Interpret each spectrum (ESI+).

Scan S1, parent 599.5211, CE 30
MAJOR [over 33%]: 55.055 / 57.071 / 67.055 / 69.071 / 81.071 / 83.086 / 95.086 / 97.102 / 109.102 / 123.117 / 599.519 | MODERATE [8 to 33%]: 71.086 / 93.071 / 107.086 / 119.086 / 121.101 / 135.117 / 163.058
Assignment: By mass alone: 135.117 C10H15+, 123.117 C9H15+, 121.101 C9H13+, 119.086 C9H11+, 109.102 C8H13+, 107.086 C8H11+, 97.102 C7H13+, 95.086 C7H11+, 93.071 C7H9+, 83.086 C6H11+, 81.071 C6H9+, 71.086 C5H11+, 69.071 C5H9+, 67.055 C5H7+, 57.071 C4H9+. RT 14.5 min.

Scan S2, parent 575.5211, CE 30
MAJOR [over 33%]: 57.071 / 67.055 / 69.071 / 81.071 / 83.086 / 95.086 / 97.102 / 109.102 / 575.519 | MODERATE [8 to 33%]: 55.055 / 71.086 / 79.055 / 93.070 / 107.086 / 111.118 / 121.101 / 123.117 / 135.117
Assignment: By mass alone: 135.117 C10H15+, 123.117 C9H15+, 121.101 C9H13+, 111.118 C8H15+, 109.102 C8H13+, 107.086 C8H11+, 97.102 C7H13+, 95.086 C7H11+, 93.070 C7H9+, 83.086 C6H11+, 81.071 C6H9+, 79.055 C6H7+, 71.086 C5H11+, 69.071 C5H9+, 67.055 C5H7+, 57.071 C4H9+, 55.055 C4H7+. RT 14.4 min.

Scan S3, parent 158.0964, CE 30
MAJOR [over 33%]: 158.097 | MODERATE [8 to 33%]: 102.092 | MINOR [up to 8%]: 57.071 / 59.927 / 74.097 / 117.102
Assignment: Tentative composition C11H12N+. A better scan would help confirm this. RT 14.4 min.

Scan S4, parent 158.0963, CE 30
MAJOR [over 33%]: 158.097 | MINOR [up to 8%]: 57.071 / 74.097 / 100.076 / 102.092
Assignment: Tentative composition C11H12N+. A better scan would help confirm this. RT 14.5 min.

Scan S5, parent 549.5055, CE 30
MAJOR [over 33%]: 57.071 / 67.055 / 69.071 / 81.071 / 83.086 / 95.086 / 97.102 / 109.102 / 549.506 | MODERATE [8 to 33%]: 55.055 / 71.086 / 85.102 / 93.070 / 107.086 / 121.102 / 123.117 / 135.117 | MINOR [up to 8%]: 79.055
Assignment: By mass alone: 135.117 C10H15+, 123.117 C9H15+, 121.102 C9H13+, 109.102 C8H13+, 107.086 C8H11+, 97.102 C7H13+, 95.086 C7H11+, 93.070 C7H9+, 85.102 C6H13+, 83.086 C6H11+, 81.071 C6H9+, 79.055 C6H7+, 71.086 C5H11+, 69.071 C5H9+, 67.055 C5H7+, 57.071 C4H9+, 55.055 C4H7+. Ranked ion formulas (unconfirmed): C36H69OS+ 0.44. RT 14.5 min.

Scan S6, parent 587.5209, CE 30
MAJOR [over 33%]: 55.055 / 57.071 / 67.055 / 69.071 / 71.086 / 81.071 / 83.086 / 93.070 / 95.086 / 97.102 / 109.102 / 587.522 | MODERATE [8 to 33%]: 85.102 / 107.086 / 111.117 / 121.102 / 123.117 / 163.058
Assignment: By mass alone: 123.117 C9H15+, 121.102 C9H13+, 111.117 C8H15+, 109.102 C8H13+, 107.086 C8H11+, 97.102 C7H13+, 95.086 C7H11+, 93.070 C7H9+, 85.102 C6H13+, 83.086 C6H11+, 81.071 C6H9+, 71.086 C5H11+, 69.071 C5H9+, 67.055 C5H7+, 57.071 C4H9+, 55.055 C4H7+. Ranked ion formulas (unconfirmed): C39H71OS+ 0.30. RT 14.4 min.

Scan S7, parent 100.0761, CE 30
MAJOR [over 33%]: 100.076 [C5H10NO+ (precursor)] | MODERATE [8 to 33%]: 55.055 [C4H7+ (loss of CH3NO)] / 60.045 [C2H6NO+ (loss of C3H4)] / 83.086 | MINOR [up to 8%]: 58.030 [C2H4NO+ (loss of C3H6)] / 59.061 / 68.075 / 69.034 [C4H5O+ (loss of CH5N)] / 72.045 [C3H6NO+ (loss of C2H4)] / 95.891
Assignment: Tentative composition C5H10NO+. Estimated probability 0.88. RT 14.5 min.

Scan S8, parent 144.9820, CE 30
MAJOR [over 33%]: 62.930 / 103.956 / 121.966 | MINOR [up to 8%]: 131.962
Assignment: Reads as inorganic or metal-containing ion. Estimated probability 0.80. RT 14.5 min.

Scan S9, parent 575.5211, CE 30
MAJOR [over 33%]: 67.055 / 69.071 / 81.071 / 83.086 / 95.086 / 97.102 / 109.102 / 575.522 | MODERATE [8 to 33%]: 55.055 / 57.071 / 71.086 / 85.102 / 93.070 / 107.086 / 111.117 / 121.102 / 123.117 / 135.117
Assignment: By mass alone: 135.117 C10H15+, 123.117 C9H15+, 121.102 C9H13+, 111.117 C8H15+, 109.102 C8H13+, 107.086 C8H11+, 97.102 C7H13+, 95.086 C7H11+, 93.070 C7H9+, 85.102 C6H13+, 83.086 C6H11+, 81.071 C6H9+, 71.086 C5H11+, 69.071 C5H9+, 67.055 C5H7+, 55.055 C4H7+. RT 14.5 min.

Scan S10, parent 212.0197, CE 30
MAJOR [over 33%]: 167.994 [C7H6NS2+ (loss of C2H4O)] / 194.010 [C9H8NS2+ (loss of H2O)] | MODERATE [8 to 33%]: 123.838 / 164.942 / 165.977 / 173.801 / 212.020 [C9H10NOS2+ (precursor)] | MINOR [up to 8%]: 56.046
Assignment: [M+H]+ of C9H9NOS2, probably 2-(1,3-benzothiazol-2-ylsulfanyl)ethanol, OCCSc1nc2ccccc2s1. Likely class: Benzothiazoles. Estimated probability 0.70. RT 14.5 min.
Chance of each structure for C9H9NOS2 [M+H]+: 2-(1,3-benzothiazol-2-ylsulfanyl)ethanol, OCCSc1nc2ccccc2s1: 70%; not listed: 30%

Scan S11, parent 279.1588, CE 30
MAJOR [over 33%]: 149.023 [C8H5O3+] | MODERATE [8 to 33%]: 57.071 [C4H9+] | MINOR [up to 8%]: 150.027
Assignment: [M+H]+ of C16H22O4; a weak lead is Dibutyl phthalate, CCCCOC(=O)c1ccccc1C(=O)OCCCC or something close to it. Likely class: Benzene and substituted derivatives. Estimated probability 0.68. RT 14.5 min.
Chance of each structure for C16H22O4 [M+H]+: Dibutyl phthalate, CCCCOC(=O)c1ccccc1C(=O)OCCCC: 68%; Diisobutyl phthalate, CC(C)COC(=O)c1ccccc1C(=O)OCC(C)C: 9%; not listed: 23%

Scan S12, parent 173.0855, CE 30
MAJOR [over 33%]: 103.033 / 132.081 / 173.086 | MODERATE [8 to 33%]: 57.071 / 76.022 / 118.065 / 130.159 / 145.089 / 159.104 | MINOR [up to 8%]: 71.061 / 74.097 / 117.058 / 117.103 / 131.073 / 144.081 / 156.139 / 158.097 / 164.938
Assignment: Tentative composition C6H13N4S+. The spectrum may be mixed. RT 14.4 min.

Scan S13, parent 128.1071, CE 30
MAJOR [over 33%]: 83.086 [C6H11+ (loss of CH3NO)] / 128.107 [C7H14NO+ (precursor)] | MODERATE [8 to 33%]: 55.055 [C4H7+ (loss of C3H7NO)] / 86.097 [C5H12N+ (loss of C2H2O)] / 112.076 [C6H10NO+ (loss of CH4)] | MINOR [up to 8%]: 69.071 [C5H9+ (loss of C2H5NO)] / 71.061
Assignment: Tentatively N-Cyclohexylformamide, O=CNC1CCCCC1 (C7H13NO, [M+H]+). Estimated probability 0.54. RT 14.5 min.
Chance of each structure for C7H13NO [M+H]+: N-Cyclohexylformamide, O=CNC1CCCCC1: 54%; Cyclohexanecarboxamide, NC(=O)C1CCCCC1: 4%; not listed: 42%

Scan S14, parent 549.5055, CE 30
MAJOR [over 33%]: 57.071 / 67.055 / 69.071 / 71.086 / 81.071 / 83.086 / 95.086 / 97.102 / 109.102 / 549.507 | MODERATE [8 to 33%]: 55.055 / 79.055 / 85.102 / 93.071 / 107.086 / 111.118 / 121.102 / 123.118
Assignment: By mass alone: 123.118 C9H15+, 121.102 C9H13+, 111.118 C8H15+, 109.102 C8H13+, 107.086 C8H11+, 97.102 C7H13+, 95.086 C7H11+, 93.071 C7H9+, 85.102 C6H13+, 83.086 C6H11+, 81.071 C6H9+, 79.055 C6H7+, 71.086 C5H11+, 69.071 C5H9+, 67.055 C5H7+, 57.071 C4H9+, 55.055 C4H7+. Ranked ion formulas (unconfirmed): C36H69OS+ 0.09. RT 14.4 min.

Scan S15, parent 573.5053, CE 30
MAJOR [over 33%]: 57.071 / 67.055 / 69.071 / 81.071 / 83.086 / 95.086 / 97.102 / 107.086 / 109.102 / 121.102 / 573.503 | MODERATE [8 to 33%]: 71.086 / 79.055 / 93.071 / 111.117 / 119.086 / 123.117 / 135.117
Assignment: By mass alone: 135.117 C10H15+, 123.117 C9H15+, 121.102 C9H13+, 119.086 C9H11+, 111.117 C8H15+, 109.102 C8H13+, 107.086 C8H11+, 97.102 C7H13+, 95.086 C7H11+, 93.071 C7H9+, 83.086 C6H11+, 81.071 C6H9+, 79.055 C6H7+, 71.086 C5H11+, 69.071 C5H9+, 67.055 C5H7+, 57.071 C4H9+. Ranked ion formulas (unconfirmed): C41H65O+ 0.48. RT 14.4 min.

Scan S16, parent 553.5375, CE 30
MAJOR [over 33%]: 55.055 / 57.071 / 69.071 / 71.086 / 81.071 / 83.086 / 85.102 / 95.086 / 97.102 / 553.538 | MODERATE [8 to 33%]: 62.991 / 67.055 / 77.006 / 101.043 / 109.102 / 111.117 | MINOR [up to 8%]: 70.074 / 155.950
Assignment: By mass alone: 111.117 C8H15+, 109.102 C8H13+, 97.102 C7H13+, 95.086 C7H11+, 85.102 C6H13+, 83.086 C6H11+, 81.071 C6H9+, 71.086 C5H11+, 69.071 C5H9+, 67.055 C5H7+, 57.071 C4H9+, 55.055 C4H7+. RT 14.4 min.

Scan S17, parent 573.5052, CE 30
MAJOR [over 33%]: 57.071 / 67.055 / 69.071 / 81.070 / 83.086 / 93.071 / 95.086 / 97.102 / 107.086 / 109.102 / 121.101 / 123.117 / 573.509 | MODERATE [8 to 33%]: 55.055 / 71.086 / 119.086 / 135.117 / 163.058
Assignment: By mass alone: 135.117 C10H15+, 123.117 C9H15+, 121.101 C9H13+, 119.086 C9H11+, 109.102 C8H13+, 107.086 C8H11+, 97.102 C7H13+, 95.086 C7H11+, 93.071 C7H9+, 83.086 C6H11+, 81.070 C6H9+, 71.086 C5H11+, 69.071 C5H9+, 67.055 C5H7+, 57.071 C4H9+, 55.055 C4H7+. Ranked ion formulas (unconfirmed): C41H65O+ 0.15. RT 14.5 min.

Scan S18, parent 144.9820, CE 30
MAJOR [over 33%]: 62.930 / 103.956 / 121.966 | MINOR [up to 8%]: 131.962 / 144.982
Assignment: Reads as inorganic or metal-containing ion. Estimated probability 0.80. RT 14.4 min.

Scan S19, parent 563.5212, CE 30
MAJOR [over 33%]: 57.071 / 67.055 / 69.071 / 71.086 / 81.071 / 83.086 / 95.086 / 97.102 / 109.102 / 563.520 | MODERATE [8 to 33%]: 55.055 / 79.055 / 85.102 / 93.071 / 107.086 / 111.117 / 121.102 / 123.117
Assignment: By mass alone: 123.117 C9H15+, 121.102 C9H13+, 111.117 C8H15+, 109.102 C8H13+, 107.086 C8H11+, 97.102 C7H13+, 95.086 C7H11+, 93.071 C7H9+, 85.102 C6H13+, 83.086 C6H11+, 81.071 C6H9+, 79.055 C6H7+, 71.086 C5H11+, 69.071 C5H9+, 67.055 C5H7+, 57.071 C4H9+, 55.055 C4H7+. Ranked ion formulas (unconfirmed): C37H71OS+ 0.34. RT 14.4 min.

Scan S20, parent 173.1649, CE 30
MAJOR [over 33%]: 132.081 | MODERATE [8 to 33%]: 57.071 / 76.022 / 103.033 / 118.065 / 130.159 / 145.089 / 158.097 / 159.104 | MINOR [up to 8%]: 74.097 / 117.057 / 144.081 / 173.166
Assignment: Tentative composition C9H21N2O+. The call may need more than this one scan. Much of the strong signal is not assigned to this ion. The spectrum may be mixed. RT 14.5 min.

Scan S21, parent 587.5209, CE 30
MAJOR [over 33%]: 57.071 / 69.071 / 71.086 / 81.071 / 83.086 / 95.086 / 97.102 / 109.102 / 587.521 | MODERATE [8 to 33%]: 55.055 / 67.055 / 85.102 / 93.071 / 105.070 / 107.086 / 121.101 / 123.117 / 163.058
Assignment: By mass alone: 123.117 C9H15+, 121.101 C9H13+, 109.102 C8H13+, 107.086 C8H11+, 105.070 C8H9+, 97.102 C7H13+, 95.086 C7H11+, 93.071 C7H9+, 85.102 C6H13+, 83.086 C6H11+, 81.071 C6H9+, 71.086 C5H11+, 69.071 C5H9+, 67.055 C5H7+, 57.071 C4H9+, 55.055 C4H7+. Ranked ion formulas (unconfirmed): C42H67O+ 0.15. RT 14.5 min.

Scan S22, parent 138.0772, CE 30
MAJOR [over 33%]: 70.041 / 94.041 [C4H4N3+ (loss of CH4N2)] / 121.051 [C5H5N4+ (loss of NH3)] | MODERATE [8 to 33%]: 67.030 [C3H3N2+ (loss of C2H5N3)] / 69.045 [C3H5N2+ (loss of C2H3N3)] / 138.078 [C5H8N5+ (precursor)]
Assignment: C5H8N5+; most likely C5H7N5 as [M+H]+. No structure assigned. Estimated probability 0.73. The spectrum may be mixed. RT 14.5 min.

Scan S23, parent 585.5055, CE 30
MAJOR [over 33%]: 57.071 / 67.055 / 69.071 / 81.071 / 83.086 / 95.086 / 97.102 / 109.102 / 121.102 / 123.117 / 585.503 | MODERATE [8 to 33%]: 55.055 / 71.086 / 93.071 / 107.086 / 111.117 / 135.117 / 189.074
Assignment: By mass alone: 135.117 C10H15+, 123.117 C9H15+, 121.102 C9H13+, 111.117 C8H15+, 109.102 C8H13+, 107.086 C8H11+, 97.102 C7H13+, 95.086 C7H11+, 93.071 C7H9+, 83.086 C6H11+, 81.071 C6H9+, 71.086 C5H11+, 69.071 C5H9+, 67.055 C5H7+, 57.071 C4H9+, 55.055 C4H7+. RT 14.5 min.

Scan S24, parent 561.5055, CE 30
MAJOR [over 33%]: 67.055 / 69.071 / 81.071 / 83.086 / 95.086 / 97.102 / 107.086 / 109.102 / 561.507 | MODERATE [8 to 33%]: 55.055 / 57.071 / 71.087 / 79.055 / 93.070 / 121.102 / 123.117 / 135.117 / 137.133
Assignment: By mass alone: 137.133 C10H17+, 135.117 C10H15+, 123.117 C9H15+, 121.102 C9H13+, 109.102 C8H13+, 107.086 C8H11+, 97.102 C7H13+, 95.086 C7H11+, 93.070 C7H9+, 83.086 C6H11+, 81.071 C6H9+, 79.055 C6H7+, 71.087 C5H11+, 69.071 C5H9+, 67.055 C5H7+, 57.071 C4H9+. RT 14.4 min.

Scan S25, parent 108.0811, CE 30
MAJOR [over 33%]: 108.081 [C7H10N+ (precursor)] | MODERATE [8 to 33%]: 93.058 [C6H7N+•] | MINOR [up to 8%]: 66.906 / 80.050 [C5H6N+ (loss of C2H4)] / 82.041
Assignment: C7H10N+; most likely C7H9N as [M+H]+. No structure assigned. Estimated probability 0.83. RT 14.5 min.
Chance of each structure for C7H9N [M+H]+: N-Methylaniline, CNc1ccccc1: 8%; 3-ethylpyridine, CCc1cccnc1: 8%; 4-Methylaniline, Cc1ccc(N)cc1: 7%; 4-ethylpyridine, CCc1ccncc1: 3%; not listed: 74%

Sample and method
Acquired on: Thermo Q Exactive Orbitrap
Method: positive mode, reversed phase
Run type: pooled QC
This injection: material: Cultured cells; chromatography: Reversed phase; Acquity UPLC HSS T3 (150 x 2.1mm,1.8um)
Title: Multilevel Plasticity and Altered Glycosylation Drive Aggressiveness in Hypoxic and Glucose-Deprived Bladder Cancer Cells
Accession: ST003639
